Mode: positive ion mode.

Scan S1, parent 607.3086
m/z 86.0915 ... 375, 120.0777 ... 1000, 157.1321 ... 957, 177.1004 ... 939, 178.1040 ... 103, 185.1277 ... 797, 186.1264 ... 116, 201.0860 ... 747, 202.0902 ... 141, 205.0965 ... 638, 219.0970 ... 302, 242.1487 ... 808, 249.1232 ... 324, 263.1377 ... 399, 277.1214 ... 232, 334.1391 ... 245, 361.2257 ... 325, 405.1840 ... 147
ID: C28H43N6O9+; most likely C28H42N6O9 as [M+H]+. No structure assigned. Retention 3.9 min.
Chance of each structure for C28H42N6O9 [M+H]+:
- CC(C)CC(NC(=O)C(C)N)C(=O)NCC(=O)NC(Cc1ccccc1)C(=O)NC(CCC(=O)O)C(=O)NC(C)C(=O)O (in silico): 0.11
- none of these: 0.89
Annotated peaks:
- m/z 177.1004 C8H11N5+•
- m/z 185.1277 C9H17N2O2+
- m/z 186.1264 C13H16N+
- m/z 201.0860 C8H13N2O4+
- m/z 205.0965 C11H13N2O2+
- m/z 219.0970 C8H15N2O5+
- m/z 242.1487 C11H20N3O3+
- m/z 249.1232 C13H17N2O3+
- m/z 263.1377 C14H19N2O3+
- m/z 277.1214 C19H17O2+
- m/z 334.1391 C16H20N3O5+
- m/z 361.2257 C24H29N2O+

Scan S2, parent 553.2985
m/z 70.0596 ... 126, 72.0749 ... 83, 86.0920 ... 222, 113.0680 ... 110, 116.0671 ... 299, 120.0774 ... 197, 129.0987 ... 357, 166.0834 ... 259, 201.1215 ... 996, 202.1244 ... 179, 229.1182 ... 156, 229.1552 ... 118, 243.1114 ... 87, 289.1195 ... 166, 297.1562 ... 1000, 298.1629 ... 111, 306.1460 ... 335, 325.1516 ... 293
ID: Best ion formula, uncertain: C25H41N6O8+. The call may need more than this one scan. Retention 4.0 min.
Annotated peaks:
- m/z 229.1552 C11H21N2O3+
- m/z 243.1114 C14H15N2O2+
- m/z 289.1195 C16H13N6+
- m/z 306.1460 C17H22O5+•

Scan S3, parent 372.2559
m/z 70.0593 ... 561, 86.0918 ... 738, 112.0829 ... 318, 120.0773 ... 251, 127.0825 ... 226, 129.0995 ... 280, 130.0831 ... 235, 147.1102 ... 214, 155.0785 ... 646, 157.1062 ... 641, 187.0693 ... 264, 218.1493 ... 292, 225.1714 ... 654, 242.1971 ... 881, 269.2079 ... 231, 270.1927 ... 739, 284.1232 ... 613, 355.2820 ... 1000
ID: Unassigned. Retention 4.0 min.

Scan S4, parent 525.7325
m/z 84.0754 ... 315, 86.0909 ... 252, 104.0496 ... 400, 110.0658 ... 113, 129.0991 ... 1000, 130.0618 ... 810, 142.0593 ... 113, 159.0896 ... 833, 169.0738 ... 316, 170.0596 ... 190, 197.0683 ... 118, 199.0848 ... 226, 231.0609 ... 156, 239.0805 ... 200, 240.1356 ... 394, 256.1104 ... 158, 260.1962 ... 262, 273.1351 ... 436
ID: Low-mass fragments fit 104.0496 C7H6N+. Retention 4.0 min.

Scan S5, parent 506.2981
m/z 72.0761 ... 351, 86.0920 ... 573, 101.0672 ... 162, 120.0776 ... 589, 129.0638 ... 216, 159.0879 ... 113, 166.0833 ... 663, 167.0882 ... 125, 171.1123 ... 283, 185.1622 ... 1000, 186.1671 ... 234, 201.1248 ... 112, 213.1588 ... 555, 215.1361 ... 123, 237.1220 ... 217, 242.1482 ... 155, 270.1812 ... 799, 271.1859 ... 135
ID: C25H40N5O6+; most likely C25H39N5O6 as [M+H]+. No structure assigned. Class: Polypeptides. Retention 4.0 min.
Annotated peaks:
- m/z 159.0879 C5H11N4O2+
- m/z 171.1123 C8H15N2O2+
- m/z 201.1248 C12H15N3+•
- m/z 213.1588 C11H21N2O2+
- m/z 237.1220 C12H17N2O3+
- m/z 270.1812 C13H24N3O3+

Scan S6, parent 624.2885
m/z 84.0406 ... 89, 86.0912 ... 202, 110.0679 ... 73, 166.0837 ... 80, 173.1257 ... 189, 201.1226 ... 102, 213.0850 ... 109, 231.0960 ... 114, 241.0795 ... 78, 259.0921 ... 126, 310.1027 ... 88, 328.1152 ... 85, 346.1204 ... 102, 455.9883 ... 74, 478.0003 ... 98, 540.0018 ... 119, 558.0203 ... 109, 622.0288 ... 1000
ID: C28H42N5O11+; most likely C28H41N5O11 as [M+H]+. No structure assigned. Some main peaks are unassigned, so the spectrum may be mixed. Retention 4.1 min.

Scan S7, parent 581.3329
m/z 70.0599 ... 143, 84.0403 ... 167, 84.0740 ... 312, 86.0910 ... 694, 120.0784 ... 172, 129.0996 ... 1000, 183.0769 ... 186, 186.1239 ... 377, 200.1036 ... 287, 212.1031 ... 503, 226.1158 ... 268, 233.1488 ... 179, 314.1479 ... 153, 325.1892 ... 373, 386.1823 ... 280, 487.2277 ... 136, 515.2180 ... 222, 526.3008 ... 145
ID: Best ion formula, uncertain: C27H45N6O8+. The call may need more than this one scan. Retention 4.4 min.

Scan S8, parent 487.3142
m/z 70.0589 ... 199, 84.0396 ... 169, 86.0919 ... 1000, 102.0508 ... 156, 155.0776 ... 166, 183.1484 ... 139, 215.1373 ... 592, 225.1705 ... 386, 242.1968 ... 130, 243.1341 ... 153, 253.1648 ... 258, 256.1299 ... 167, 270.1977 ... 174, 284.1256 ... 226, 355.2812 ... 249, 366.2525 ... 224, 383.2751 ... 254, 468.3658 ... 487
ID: C23H43N4O7+; most likely C23H42N4O7 as [M+H]+. No structure assigned. Retention 4.4 min.

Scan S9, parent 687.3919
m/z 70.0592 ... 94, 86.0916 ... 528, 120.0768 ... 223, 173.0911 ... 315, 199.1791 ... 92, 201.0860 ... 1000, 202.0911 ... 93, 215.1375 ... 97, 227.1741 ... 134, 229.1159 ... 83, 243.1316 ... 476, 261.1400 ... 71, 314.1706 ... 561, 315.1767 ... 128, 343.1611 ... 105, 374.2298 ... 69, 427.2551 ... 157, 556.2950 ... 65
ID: Best ion formula, uncertain: C31H55N6O11+. Retention 4.5 min.
Annotated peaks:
- m/z 173.0911 C7H13N2O3+
- m/z 201.0860 C8H13N2O4+
- m/z 227.1741 C12H23N2O2+
- m/z 243.1316 C9H17N5O3+•
- m/z 314.1706 C14H24N3O5+
- m/z 343.1611 C14H23N4O6+
- m/z 427.2551 C20H35N4O6+
- m/z 556.2950 C25H42N5O9+

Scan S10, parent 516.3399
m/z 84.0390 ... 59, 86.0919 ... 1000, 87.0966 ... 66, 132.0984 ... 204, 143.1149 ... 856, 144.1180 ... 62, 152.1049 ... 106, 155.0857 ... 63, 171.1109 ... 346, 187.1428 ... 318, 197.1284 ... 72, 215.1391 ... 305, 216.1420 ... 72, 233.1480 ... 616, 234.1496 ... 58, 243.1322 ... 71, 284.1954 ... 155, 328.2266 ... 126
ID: C24H46N5O7+; most likely C24H45N5O7 as [M+H]+. No structure assigned. Retention 4.5 min.

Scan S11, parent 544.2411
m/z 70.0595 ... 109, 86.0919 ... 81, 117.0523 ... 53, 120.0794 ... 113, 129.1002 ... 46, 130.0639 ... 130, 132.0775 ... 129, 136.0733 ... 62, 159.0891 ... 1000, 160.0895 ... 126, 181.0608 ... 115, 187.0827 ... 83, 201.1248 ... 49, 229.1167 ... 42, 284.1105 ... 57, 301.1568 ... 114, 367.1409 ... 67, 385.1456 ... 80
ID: Best ion formula, uncertain: C26H34N5O8+. Retention 4.6 min.
Annotated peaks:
- m/z 130.0639 C9H8N+
- m/z 181.0608 C8H9N2O3+
- m/z 187.0827 C6H11N4O3+

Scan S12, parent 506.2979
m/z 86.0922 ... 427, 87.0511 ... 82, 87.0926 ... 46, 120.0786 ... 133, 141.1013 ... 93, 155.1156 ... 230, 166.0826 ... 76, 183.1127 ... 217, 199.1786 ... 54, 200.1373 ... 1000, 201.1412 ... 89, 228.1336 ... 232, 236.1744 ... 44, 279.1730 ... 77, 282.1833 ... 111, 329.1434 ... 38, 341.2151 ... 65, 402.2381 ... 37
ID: C25H40N5O6+; most likely C25H39N5O6 as [M+H]+. No structure assigned. Some main peaks are unassigned, so the spectrum may be mixed. Retention 4.6 min.

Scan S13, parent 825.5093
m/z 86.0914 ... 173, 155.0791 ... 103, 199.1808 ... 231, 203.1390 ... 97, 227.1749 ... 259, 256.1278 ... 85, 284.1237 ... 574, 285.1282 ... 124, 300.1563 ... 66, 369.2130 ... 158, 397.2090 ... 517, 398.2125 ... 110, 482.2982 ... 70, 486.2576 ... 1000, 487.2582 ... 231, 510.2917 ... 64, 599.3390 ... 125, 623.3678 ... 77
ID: Best ion formula, uncertain: C39H69N8O11+. Retention 4.7 min.
Annotated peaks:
- m/z 199.1808 C11H23N2O+
- m/z 203.1390 C9H19N2O3+
- m/z 227.1749 C12H23N2O2+
- m/z 256.1278 C11H18N3O4+
- m/z 300.1563 C14H18N7O+

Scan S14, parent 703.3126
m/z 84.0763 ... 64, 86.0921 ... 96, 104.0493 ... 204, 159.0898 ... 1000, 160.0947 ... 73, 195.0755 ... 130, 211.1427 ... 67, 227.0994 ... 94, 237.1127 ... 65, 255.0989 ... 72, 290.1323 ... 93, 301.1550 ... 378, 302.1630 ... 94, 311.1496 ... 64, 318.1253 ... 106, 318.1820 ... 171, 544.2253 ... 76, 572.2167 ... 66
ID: Best ion formula, uncertain: C33H47N6O9S+. Retention 5.2 min.

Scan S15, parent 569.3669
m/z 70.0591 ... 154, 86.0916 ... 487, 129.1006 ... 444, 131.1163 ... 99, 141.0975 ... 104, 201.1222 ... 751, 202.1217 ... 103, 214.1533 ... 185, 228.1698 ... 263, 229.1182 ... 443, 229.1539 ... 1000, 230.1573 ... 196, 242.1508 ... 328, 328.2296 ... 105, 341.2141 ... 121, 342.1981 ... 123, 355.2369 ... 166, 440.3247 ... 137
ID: Best ion formula, uncertain: C27H49N6O7+. Retention 5.3 min.
Annotated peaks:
- m/z 201.1222 C9H17N2O3+
- m/z 202.1217 C13H16NO+
- m/z 228.1698 C11H22N3O2+
- m/z 229.1539 C11H21N2O3+
- m/z 341.2141 C11H29N6O6+
- m/z 342.1981 C11H28N5O7+

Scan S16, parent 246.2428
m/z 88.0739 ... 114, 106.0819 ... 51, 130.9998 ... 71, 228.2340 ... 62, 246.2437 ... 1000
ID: Best ion formula, uncertain: C14H32NO2+. Retention 5.4 min.

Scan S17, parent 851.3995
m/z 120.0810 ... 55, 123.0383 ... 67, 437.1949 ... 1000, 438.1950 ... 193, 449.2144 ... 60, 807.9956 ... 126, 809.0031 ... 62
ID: Best ion formula, uncertain: C48H60NaO12+. Retention 6.9 min.
Annotated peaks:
- m/z 437.1949 C26H29O6+

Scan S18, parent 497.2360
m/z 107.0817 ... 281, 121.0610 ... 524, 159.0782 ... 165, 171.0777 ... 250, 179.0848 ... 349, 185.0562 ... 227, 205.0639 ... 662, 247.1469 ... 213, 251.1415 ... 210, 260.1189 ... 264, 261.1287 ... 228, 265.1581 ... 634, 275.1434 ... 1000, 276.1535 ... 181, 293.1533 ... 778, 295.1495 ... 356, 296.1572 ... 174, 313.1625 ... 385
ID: Low-mass fragments fit 107.0817 C3H11N2O2+. Retention 7.4 min.

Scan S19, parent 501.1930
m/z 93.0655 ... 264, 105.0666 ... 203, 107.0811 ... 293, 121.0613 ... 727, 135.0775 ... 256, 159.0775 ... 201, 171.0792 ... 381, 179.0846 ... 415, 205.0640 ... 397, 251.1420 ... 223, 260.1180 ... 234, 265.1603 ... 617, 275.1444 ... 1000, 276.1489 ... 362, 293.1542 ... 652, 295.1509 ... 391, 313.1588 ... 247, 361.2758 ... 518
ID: Likely Fluticasone propionate, CCC(=O)OC1(C(=O)SCF)C(C)CC2C3CC(F)C4=CC(=O)C=CC4(C)C3(F)C(O)CC21C (C25H31F3O5S, [M+H]+). Class: Steroids and steroid derivatives. Retention 7.4 min.
Chance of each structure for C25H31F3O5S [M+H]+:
- Fluticasone propionate, CCC(=O)OC1(C(=O)SCF)C(C)CC2C3CC(F)C4=CC(=O)C=CC4(C)C3(F)C(O)CC21C: 0.84
- CC1CC2C3CC(F)C4=CC(=O)C=CC4(C)C3(F)C(O)CC2(C)C1(CC(=O)CO)C(=O)SCF: 0.04
- none of these: 0.12
Annotated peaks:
- m/z 171.0792 C12H11O+
- m/z 179.0846 C14H11+
- m/z 205.0640 C15H9O+
- m/z 251.1420 C18H19O+
- m/z 260.1180 C19H16O+•

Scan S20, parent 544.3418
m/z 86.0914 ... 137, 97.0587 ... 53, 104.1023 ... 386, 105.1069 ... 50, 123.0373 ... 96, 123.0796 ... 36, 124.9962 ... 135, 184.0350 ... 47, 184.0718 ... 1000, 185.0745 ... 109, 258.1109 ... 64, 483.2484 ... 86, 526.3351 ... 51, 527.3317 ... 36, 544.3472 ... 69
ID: Ion formula C28H51NO7P+; adduct and structure open. Class: Glycerophospholipids. This scan alone may not settle the call. Retention 7.5 min.
Annotated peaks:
- m/z 184.0718 C9H12O4+•
- m/z 258.1109 C15H16NO3+

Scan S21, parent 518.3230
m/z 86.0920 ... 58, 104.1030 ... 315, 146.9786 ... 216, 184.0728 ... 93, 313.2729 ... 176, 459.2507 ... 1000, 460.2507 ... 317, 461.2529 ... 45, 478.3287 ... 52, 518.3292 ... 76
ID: Ion formula C24H50NNaO7P+; adduct and structure open. Retention 7.7 min.

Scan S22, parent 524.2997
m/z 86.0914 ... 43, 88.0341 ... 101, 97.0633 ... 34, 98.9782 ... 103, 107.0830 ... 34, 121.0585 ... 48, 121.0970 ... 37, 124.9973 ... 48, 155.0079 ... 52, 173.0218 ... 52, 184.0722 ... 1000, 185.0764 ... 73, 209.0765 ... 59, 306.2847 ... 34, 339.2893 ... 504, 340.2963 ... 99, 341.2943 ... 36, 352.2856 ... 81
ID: C24H47NO9P+; most likely C24H46NO9P as [M+H]+. No structure assigned. Class: Glycerophospholipids. This scan alone may not settle the call. Retention 7.9 min.
Annotated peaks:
- m/z 184.0722 C5H15NO4P+
- m/z 339.2893 C21H39O3+
- m/z 352.2856 C21H38NO3+

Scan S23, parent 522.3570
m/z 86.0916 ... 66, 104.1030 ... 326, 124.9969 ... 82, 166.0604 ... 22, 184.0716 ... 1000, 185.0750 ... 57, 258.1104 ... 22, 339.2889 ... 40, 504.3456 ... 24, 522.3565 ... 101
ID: Ion formula C26H53NO7P+; adduct and structure open. This scan alone may not settle the call. Retention 8.0 min.

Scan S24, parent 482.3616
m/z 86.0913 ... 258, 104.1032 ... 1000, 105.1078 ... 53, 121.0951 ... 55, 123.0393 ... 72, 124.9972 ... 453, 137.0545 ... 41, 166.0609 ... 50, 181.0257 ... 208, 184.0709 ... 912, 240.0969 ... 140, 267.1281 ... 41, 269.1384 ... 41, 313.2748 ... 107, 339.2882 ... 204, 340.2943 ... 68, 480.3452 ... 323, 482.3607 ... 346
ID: C24H53NO6P+; most likely C24H52NO6P as [M+H]+. No structure assigned. Some main peaks are unassigned, so the spectrum may be mixed. Retention 8.0 min.

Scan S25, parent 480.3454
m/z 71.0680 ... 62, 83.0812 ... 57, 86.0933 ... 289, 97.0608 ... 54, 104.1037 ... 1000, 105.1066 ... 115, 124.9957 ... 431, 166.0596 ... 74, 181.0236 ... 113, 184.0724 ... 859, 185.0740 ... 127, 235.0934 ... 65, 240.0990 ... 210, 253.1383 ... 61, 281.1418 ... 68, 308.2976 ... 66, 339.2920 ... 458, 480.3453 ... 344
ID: Ion formula C24H51NO6P+; adduct and structure open. This scan alone may not settle the call. Retention 8.0 min.

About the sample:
Organism or sample type: Homo sapiens
Mass spectrometer: maXis
Study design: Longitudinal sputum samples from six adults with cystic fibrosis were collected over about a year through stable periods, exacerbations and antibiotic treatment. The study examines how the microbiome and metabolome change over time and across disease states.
Sample: method: Bruker maXis Impact II, C18 reversed-phase LC-MS/MS; clinical group: cystic fibrosis; extract: ethyl acetate and methanol; material: sputum
Data set: Longitudinal CF Sputum Samples
